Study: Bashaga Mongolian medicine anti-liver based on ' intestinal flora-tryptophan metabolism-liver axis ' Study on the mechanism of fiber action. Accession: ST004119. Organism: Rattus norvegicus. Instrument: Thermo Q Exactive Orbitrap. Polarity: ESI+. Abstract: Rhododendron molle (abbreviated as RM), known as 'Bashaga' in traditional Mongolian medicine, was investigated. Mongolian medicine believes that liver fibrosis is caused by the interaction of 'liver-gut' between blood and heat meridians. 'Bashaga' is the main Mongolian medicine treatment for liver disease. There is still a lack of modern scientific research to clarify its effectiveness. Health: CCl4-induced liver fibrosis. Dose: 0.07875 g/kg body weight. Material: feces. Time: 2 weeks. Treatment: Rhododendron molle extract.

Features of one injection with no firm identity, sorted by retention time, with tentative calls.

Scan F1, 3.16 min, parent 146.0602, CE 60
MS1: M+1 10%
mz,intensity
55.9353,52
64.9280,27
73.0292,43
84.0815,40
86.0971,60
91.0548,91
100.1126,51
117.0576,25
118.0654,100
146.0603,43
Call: Ion formula C9H8NO+; adduct and structure open. May be an in-source fragment. Some main peaks are unassigned, so the spectrum may be mixed.

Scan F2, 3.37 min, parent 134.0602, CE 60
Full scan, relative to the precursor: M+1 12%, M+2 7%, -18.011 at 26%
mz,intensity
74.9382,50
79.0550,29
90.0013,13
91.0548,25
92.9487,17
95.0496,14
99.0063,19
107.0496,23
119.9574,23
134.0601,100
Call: Ion formula C8H8NO+; adduct and structure open.

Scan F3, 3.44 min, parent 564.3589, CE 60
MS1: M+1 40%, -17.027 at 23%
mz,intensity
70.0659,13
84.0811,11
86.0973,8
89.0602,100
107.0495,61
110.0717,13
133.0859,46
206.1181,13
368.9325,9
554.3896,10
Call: [M+NH4]+ of C24H50O13; best candidate, uncertain: dodecaethylene glycol, OCCOCCOCCOCCOCCOCCOCCOCCOCCOCCOCCOCCO.
Peak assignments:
m/z 89.0602 C4H9O2+
m/z 107.0495 C7H7O+
m/z 133.0859 C6H13O3+
m/z 206.1181 C12H16NO2+
Chance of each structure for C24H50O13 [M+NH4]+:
dodecaethylene glycol, OCCOCCOCCOCCOCCOCCOCCOCCOCCOCCOCCOCCO (0.70)
none of these (0.30)

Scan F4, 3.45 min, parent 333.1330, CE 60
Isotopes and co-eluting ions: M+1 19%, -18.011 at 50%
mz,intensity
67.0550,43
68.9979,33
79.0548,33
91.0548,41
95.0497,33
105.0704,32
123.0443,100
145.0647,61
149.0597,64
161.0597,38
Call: Low-mass fragments fit 123.0443 C7H7O2+, 105.0704 C8H9+, 95.0497 C6H7O+, 91.0548 C7H7+, 79.0548 C6H7+, 67.0550 C5H7+. Often a marker: 91.0548 (benzyl or tropylium); isomers are possible.

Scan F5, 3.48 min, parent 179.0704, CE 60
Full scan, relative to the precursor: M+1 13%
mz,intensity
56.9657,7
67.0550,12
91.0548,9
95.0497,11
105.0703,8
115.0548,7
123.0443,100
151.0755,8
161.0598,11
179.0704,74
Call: Likely formula C10H10O3 ([M+H]+, ion C10H11O3+).
Peak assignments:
m/z 67.0550 C5H7+
m/z 91.0548 C7H7+
m/z 95.0497 C6H7O+
m/z 105.0703 C8H9+
m/z 115.0548 C9H7+
m/z 123.0443 C7H7O2+
m/z 151.0755 C9H11O2+
m/z 161.0598 C10H9O2+
m/z 179.0704 precursor

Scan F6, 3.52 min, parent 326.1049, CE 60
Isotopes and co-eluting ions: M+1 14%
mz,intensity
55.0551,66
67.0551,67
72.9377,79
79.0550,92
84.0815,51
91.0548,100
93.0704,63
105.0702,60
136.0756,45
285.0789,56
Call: Low-mass fragments fit 105.0702 C8H9+, 93.0704 C7H9+, 91.0548 C7H7+, 84.0815 C5H10N+, 79.0550 C6H7+. Often a marker: 91.0548 (benzyl or tropylium), 84.0815 (lysine or pipecolate immonium); isomers are possible.

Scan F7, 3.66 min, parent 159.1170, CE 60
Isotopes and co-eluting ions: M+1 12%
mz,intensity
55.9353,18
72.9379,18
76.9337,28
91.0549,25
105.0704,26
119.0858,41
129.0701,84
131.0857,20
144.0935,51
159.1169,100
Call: Tentative composition C12H15+.
Peak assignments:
m/z 91.0549 C7H7+
m/z 105.0704 C8H9+
m/z 119.0858 C9H11+
m/z 129.0701 C10H9+
m/z 131.0857 C10H11+
m/z 144.0935 C11H12+•
m/z 159.1169 precursor

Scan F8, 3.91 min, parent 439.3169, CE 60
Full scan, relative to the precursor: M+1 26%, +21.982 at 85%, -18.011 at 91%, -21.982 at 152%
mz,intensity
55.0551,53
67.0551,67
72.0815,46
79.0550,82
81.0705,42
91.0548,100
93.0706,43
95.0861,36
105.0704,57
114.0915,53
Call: Low-mass fragments fit 114.0915 C6H12NO+, 105.0704 C8H9+, 95.0861 C7H11+, 93.0706 C7H9+, 91.0548 C7H7+, 81.0705 C6H9+, 79.0550 C6H7+, 72.0815 C4H10N+. Often a marker: 91.0548 (benzyl or tropylium); isomers are possible.

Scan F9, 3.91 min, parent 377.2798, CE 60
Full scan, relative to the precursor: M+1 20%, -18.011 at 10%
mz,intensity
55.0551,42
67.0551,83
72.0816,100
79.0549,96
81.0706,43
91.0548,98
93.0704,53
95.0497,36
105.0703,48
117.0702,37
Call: Tentative composition C22H37N2O3+. This spectrum alone may not be enough to confirm it.
Peak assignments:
m/z 55.0551 C4H7+
m/z 67.0551 C5H7+
m/z 72.0816 C4H10N+
m/z 79.0549 C6H7+
m/z 81.0706 C6H9+
m/z 91.0548 C7H7+
m/z 93.0704 C7H9+
m/z 95.0497 C6H7O+
m/z 105.0703 C8H9+
m/z 117.0702 C9H9+

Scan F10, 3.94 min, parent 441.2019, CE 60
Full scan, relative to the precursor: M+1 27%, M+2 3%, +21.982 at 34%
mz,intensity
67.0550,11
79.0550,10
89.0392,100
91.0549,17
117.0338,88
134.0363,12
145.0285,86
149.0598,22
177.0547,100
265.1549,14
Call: [M+H]+ of C24H28N2O6, probably Diferuloyl putrescine, COc1cc(C=CC(=O)NCCCCNC(=O)C=Cc2ccc(O)c(OC)c2)ccc1O.
Peak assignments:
m/z 67.0550 C5H7+
m/z 79.0550 C6H7+
m/z 89.0392 C7H5+
m/z 91.0549 C7H7+ benzyl/tropylium
m/z 117.0338 C8H5O+
m/z 134.0363 C8H6O2+•
m/z 145.0285 C9H5O2+
m/z 149.0598 C9H9O2+ (*C=Cc1ccc(O)c(OC)c1)
m/z 177.0547 C10H9O3+ feruloyl acylium
m/z 265.1549 C14H21N2O3+ (*NCCCCNC(=O)C=Cc1ccc(O)c(OC)c1)
Chance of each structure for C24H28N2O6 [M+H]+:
Diferuloyl putrescine, COc1cc(C=CC(=O)NCCCCNC(=O)C=Cc2ccc(O)c(OC)c2)ccc1O (0.81)
none of these (0.19)

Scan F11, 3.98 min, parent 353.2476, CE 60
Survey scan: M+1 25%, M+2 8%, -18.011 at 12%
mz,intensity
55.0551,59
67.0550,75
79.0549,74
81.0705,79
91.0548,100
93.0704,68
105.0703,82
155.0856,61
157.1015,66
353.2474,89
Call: Low-mass fragments fit 157.1015 C12H13+, 105.0703 C8H9+, 93.0704 C7H9+, 91.0548 C7H7+, 81.0705 C6H9+, 79.0549 C6H7+, 67.0550 C5H7+. Often a marker: 91.0548 (benzyl or tropylium); isomers are possible.

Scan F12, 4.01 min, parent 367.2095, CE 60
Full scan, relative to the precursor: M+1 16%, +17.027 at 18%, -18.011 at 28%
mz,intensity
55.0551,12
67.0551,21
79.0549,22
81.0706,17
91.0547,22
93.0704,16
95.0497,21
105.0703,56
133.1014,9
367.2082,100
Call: Low-mass fragments fit 133.1014 C10H13+, 105.0703 C8H9+, 95.0497 C6H7O+, 93.0704 C7H9+, 91.0547 C7H7+, 81.0706 C6H9+, 79.0549 C6H7+. Often a marker: 91.0547 (benzyl or tropylium); isomers are possible. Candidate ion formulas, none certain: C18H32NaO6+ (score 0.27, explains 75%).

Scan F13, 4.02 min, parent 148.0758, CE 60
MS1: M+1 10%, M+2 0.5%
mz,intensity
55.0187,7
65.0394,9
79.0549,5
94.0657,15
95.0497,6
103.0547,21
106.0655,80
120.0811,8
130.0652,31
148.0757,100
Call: [M+H]+ of C9H9NO, probably O=C1CCc2ccccc2N1.
Peak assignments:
m/z 55.0187 C3H3O+
m/z 65.0394 C5H5+
m/z 79.0549 C6H7+
m/z 94.0657 C6H8N+
m/z 95.0497 C6H7O+
m/z 103.0547 C8H7+
m/z 106.0655 C7H8N+
m/z 120.0811 C8H10N+
m/z 130.0652 C9H8N+
m/z 148.0757 precursor
Chance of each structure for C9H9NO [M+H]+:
O=C1CCc2ccccc2N1 (0.83)
none of these (0.17)

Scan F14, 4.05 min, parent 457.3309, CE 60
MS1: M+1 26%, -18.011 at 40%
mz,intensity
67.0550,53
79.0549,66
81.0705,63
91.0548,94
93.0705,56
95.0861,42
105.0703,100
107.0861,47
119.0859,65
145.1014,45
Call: Likely formula C29H44O4 ([M+H]+, ion C29H45O4+).
Peak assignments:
m/z 67.0550 C5H7+
m/z 79.0549 C6H7+
m/z 81.0705 C6H9+
m/z 91.0548 C7H7+
m/z 93.0705 C7H9+
m/z 95.0861 C7H11+
m/z 105.0703 C8H9+
m/z 107.0861 C8H11+
m/z 119.0859 C9H11+
m/z 145.1014 C11H13+
Chance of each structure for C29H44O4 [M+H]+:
30-Norhederagenin, C=C1CCC2(C(=O)O)CCC3(C)C(=CCC4C5(C)CCC(O)C(C)(CO)C5CCC43C)C2C1 (0.09)
CC1=C2C3=CCC4C5(C)CC(O)C(O)C(C)C5CCC4(C)C3(C)CCC2(C(=O)O)CCC1C (0.04)
none of these (0.87)

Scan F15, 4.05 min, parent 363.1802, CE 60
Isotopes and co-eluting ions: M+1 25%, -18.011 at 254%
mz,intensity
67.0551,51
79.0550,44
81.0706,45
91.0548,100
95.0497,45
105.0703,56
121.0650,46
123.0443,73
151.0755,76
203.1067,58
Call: Low-mass fragments fit 123.0443 C7H7O2+, 121.0650 C8H9O+, 105.0703 C8H9+, 95.0497 C6H7O+, 91.0548 C7H7+, 81.0706 C6H9+, 79.0550 C6H7+. Often a marker: 91.0548 (benzyl or tropylium); isomers are possible.

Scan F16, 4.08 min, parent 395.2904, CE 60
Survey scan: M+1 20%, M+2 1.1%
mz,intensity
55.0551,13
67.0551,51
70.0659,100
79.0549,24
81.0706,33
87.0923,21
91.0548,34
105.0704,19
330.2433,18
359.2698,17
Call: Tentative composition C22H39N2O4+.
Peak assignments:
m/z 55.0551 C4H7+
m/z 67.0551 C5H7+
m/z 70.0659 C4H8N+
m/z 79.0549 C6H7+
m/z 81.0706 C6H9+
m/z 87.0923 C4H11N2+
m/z 91.0548 C7H7+
m/z 105.0704 C8H9+

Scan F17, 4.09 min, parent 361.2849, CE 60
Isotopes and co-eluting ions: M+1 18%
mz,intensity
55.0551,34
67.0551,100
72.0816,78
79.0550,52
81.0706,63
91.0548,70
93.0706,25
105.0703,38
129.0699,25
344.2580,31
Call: Likely formula C22H36N2O2 ([M+H]+, ion C22H37N2O2+).
Peak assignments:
m/z 55.0551 C4H7+
m/z 67.0551 C5H7+
m/z 72.0816 C4H10N+
m/z 79.0550 C6H7+
m/z 81.0706 C6H9+
m/z 91.0548 C7H7+
m/z 93.0706 C7H9+
m/z 105.0703 C8H9+
m/z 129.0699 C10H9+

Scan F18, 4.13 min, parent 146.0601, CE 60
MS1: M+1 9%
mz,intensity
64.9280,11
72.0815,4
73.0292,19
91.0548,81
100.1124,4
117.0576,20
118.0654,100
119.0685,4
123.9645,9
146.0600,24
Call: Tentative composition C9H8NO+. This spectrum alone may not be enough to confirm it.
Peak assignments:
m/z 91.0548 C7H7+
m/z 117.0576 C8H7N+•
m/z 118.0654 C8H8N+
m/z 146.0600 precursor

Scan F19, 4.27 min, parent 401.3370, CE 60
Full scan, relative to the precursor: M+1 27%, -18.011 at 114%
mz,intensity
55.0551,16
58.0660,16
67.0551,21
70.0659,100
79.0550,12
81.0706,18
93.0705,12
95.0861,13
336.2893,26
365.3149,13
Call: Tentative composition C22H45N2O4+.
Peak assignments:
m/z 55.0551 C4H7+
m/z 58.0660 C3H8N+
m/z 67.0551 C5H7+
m/z 70.0659 C4H8N+
m/z 79.0550 C6H7+
m/z 81.0706 C6H9+
m/z 93.0705 C7H9+
m/z 95.0861 C7H11+

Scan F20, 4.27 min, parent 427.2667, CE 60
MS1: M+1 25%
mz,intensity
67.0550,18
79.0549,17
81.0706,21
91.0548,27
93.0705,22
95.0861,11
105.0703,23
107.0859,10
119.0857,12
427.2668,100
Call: Low-mass fragments fit 119.0857 C9H11+, 107.0859 C8H11+, 105.0703 C8H9+, 95.0861 C7H11+, 93.0705 C7H9+, 91.0548 C7H7+, 81.0706 C6H9+, 79.0549 C6H7+, 67.0550 C5H7+. Often a marker: 91.0548 (benzyl or tropylium); isomers are possible. Candidate ion formulas, none certain: C21H40NaO7+ (score 0.31, explains 73%).

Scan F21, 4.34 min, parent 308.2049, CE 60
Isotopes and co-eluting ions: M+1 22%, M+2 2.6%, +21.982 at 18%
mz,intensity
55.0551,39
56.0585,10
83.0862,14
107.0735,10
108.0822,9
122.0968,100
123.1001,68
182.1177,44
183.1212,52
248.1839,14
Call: Precursor loses C2H4O2 to 248.1839. Low-mass fragments fit 122.0968 C8H12N+, 83.0862 C6H11+.

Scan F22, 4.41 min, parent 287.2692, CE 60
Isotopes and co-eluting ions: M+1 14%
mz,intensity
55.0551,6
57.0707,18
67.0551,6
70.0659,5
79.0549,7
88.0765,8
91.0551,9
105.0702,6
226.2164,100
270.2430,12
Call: Likely formula C16H34N2O2 ([M+H]+, ion C16H35N2O2+).

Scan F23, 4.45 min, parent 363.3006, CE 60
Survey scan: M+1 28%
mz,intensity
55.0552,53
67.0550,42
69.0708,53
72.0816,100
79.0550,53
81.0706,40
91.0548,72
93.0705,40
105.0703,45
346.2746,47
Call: Tentative composition C22H39N2O2+.
Peak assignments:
m/z 55.0552 C4H7+
m/z 67.0550 C5H7+
m/z 69.0708 C5H9+
m/z 72.0816 C4H10N+
m/z 79.0550 C6H7+
m/z 81.0706 C6H9+
m/z 91.0548 C7H7+
m/z 93.0705 C7H9+
m/z 105.0703 C8H9+

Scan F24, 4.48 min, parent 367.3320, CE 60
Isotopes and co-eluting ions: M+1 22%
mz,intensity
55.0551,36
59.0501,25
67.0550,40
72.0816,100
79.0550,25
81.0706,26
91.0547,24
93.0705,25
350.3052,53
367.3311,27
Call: Likely formula C22H42N2O2 ([M+H]+, ion C22H43N2O2+).
Peak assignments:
m/z 55.0551 C4H7+
m/z 59.0501 C3H7O+
m/z 67.0550 C5H7+
m/z 72.0816 C4H10N+
m/z 79.0550 C6H7+
m/z 81.0706 C6H9+
m/z 91.0547 C7H7+
m/z 93.0705 C7H9+
m/z 367.3311 precursor

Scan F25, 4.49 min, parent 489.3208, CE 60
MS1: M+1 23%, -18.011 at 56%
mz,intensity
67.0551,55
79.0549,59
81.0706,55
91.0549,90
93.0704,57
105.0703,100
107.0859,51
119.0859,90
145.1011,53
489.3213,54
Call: [M+H]+ of C29H44O6; a weak lead is CC1(C)CCC2(C(=O)O)CCC3=C(CCC4C3(C)CCC3C4(C)CC(O)C(O)C3(C)C(=O)O)C2C1 or something close to it.
Peak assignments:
m/z 67.0551 C5H7+
m/z 79.0549 C6H7+
m/z 81.0706 C6H9+
m/z 91.0549 C7H7+
m/z 93.0704 C7H9+
m/z 105.0703 C8H9+
m/z 107.0859 C8H11+
m/z 119.0859 C9H11+
m/z 145.1011 C11H13+
m/z 489.3213 precursor
Chance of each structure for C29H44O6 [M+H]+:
CC1(C)CCC2(C(=O)O)CCC3=C(CCC4C3(C)CCC3C4(C)CC(O)C(O)C3(C)C(=O)O)C2C1 (0.34)
none of these (0.66)

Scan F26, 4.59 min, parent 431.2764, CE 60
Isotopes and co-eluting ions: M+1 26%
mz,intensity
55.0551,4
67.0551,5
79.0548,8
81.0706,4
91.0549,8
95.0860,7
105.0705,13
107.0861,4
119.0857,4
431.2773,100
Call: [M+Na]+ of C24H40O5; a weak lead is cholic acid, CC(CCC(=O)O)C1CCC2C3C(O)CC4CC(O)CCC4(C)C3CC(O)C12C or something close to it. Likely class: Steroids and steroid derivatives.
Peak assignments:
m/z 55.0551 C4H7+
m/z 67.0551 C5H7+
m/z 79.0548 C6H7+
m/z 81.0706 C6H9+
m/z 91.0549 C7H7+
m/z 95.0860 C7H11+
m/z 105.0705 C8H9+
m/z 107.0861 C8H11+
m/z 119.0857 C9H11+
m/z 431.2773 precursor
Chance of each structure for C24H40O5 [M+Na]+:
cholic acid, CC(CCC(=O)O)C1CCC2C3C(O)CC4CC(O)CCC4(C)C3CC(O)C12C (0.23)
Muricholic acid, CC(CCC(=O)O)C1CCC2C3C(O)C(O)C4CC(O)CCC4(C)C3CCC12C (0.12)
avicholic acid, CC(CCC(=O)O)C1C(O)CC2C3C(O)CC4CC(O)CCC4(C)C3CCC21C (0.08)
6a,12a-Dihydroxylithocholic acid, CC(CCC(=O)O)C1CCC2C3CC(O)C4CC(O)CCC4(C)C3CC(O)C12C (0.07)
Cygnocholic acid, CC(CCC(=O)O)C1CC(O)C2C3C(O)CC4CC(O)CCC4(C)C3CCC12C (0.06)
none of these (0.44)

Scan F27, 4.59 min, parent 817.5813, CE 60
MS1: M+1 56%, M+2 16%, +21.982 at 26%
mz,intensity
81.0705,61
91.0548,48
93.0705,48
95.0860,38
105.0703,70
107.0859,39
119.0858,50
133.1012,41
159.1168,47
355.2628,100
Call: Ion formula C48H81O10+; adduct and structure open. Likely class: Steroids and steroid derivatives.
Peak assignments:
m/z 81.0705 C6H9+
m/z 91.0548 C7H7+
m/z 93.0705 C7H9+
m/z 95.0860 C7H11+
m/z 105.0703 C8H9+
m/z 107.0859 C8H11+
m/z 119.0858 C9H11+
m/z 133.1012 C10H13+
m/z 159.1168 C12H15+
Chance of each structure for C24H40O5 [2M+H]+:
cholic acid, CC(CCC(=O)O)C1CCC2C3C(O)CC4CC(O)CCC4(C)C3CC(O)C12C (0.30)
none of these (0.70)

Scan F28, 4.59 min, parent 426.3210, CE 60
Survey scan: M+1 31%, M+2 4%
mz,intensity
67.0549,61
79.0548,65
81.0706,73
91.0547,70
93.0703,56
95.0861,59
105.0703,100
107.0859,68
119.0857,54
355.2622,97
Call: Likely cholic acid, CC(CCC(=O)O)C1CCC2C3C(O)CC4CC(O)CCC4(C)C3CC(O)C12C or a close isomer (C24H40O5, [M+NH4]+).
Peak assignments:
m/z 67.0549 C5H7+
m/z 79.0548 C6H7+
m/z 81.0706 C6H9+
m/z 91.0547 C7H7+
m/z 93.0703 C7H9+
m/z 95.0861 C7H11+
m/z 105.0703 C8H9+
m/z 107.0859 C8H11+
m/z 119.0857 C9H11+
Chance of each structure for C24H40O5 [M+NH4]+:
cholic acid, CC(CCC(=O)O)C1CCC2C3C(O)CC4CC(O)CCC4(C)C3CC(O)C12C (0.14)
avicholic acid, CC(CCC(=O)O)C1C(O)CC2C3C(O)CC4CC(O)CCC4(C)C3CCC21C (0.05)
6a,12a-Dihydroxylithocholic acid, CC(CCC(=O)O)C1CCC2C3CC(O)C4CC(O)CCC4(C)C3CC(O)C12C (0.04)
none of these (0.77)

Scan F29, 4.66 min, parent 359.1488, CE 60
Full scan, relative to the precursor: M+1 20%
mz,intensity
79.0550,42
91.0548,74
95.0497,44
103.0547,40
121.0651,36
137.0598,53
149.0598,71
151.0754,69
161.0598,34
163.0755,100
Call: Likely formula C20H22O6 ([M+H]+, ion C20H23O6+).
Peak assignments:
m/z 79.0550 C6H7+
m/z 91.0548 C7H7+
m/z 95.0497 C6H7O+
m/z 103.0547 C8H7+
m/z 121.0651 C8H9O+
m/z 137.0598 C8H9O2+
m/z 149.0598 C9H9O2+
m/z 151.0754 C9H11O2+
m/z 161.0598 C10H9O2+
m/z 163.0755 C10H11O2+

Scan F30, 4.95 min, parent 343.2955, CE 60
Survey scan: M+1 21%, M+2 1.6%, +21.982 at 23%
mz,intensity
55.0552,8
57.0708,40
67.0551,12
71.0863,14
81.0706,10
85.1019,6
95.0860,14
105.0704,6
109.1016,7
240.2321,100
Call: Ion formula C19H39N2O3+; adduct and structure open.

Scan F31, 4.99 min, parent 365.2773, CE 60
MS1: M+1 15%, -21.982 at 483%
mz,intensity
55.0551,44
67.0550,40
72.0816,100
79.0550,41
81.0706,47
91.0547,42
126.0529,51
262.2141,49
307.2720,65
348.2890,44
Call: [M+Na]+ of C19H38N2O3; a weak lead is Lauramidopropyl betaine, CCCCCCCCCCCC(=O)NCCC[N+](C)(C)CC(=O)[O-] or something close to it.
Peak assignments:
m/z 55.0551 C4H7+
m/z 67.0550 C5H7+
m/z 72.0816 C4H10N+
m/z 79.0550 C6H7+
m/z 81.0706 C6H9+
m/z 91.0547 C7H7+
m/z 126.0529 C4H9NNaO2+
Chance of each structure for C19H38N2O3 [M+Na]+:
Lauramidopropyl betaine, CCCCCCCCCCCC(=O)NCCC[N+](C)(C)CC(=O)[O-] (0.58)
none of these (0.42)

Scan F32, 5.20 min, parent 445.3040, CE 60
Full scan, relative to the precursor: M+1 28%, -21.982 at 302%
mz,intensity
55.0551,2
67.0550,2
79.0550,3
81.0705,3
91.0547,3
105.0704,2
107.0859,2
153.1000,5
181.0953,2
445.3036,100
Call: Low-mass fragments fit 107.0859 C8H11+, 105.0704 C8H9+, 91.0547 C7H7+, 81.0705 C6H9+, 79.0550 C6H7+, 67.0550 C5H7+. Often a marker: 91.0547 (benzyl or tropylium); isomers are possible.

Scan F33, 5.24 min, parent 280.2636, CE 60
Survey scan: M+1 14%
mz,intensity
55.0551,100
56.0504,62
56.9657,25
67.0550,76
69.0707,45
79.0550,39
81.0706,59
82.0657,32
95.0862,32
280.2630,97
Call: Low-mass fragments fit 95.0862 C7H11+, 82.0657 C5H8N+, 81.0706 C6H9+, 79.0550 C6H7+.

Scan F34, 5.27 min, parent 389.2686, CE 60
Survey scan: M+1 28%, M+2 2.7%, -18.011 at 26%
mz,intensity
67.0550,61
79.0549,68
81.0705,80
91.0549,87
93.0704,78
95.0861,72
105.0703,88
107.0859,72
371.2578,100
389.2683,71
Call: Ion formula C24H37O4+; adduct and structure open.
Peak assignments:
m/z 67.0550 C5H7+
m/z 79.0549 C6H7+
m/z 81.0705 C6H9+
m/z 91.0549 C7H7+
m/z 93.0704 C7H9+
m/z 95.0861 C7H11+
m/z 105.0703 C8H9+
m/z 107.0859 C8H11+
m/z 389.2683 precursor
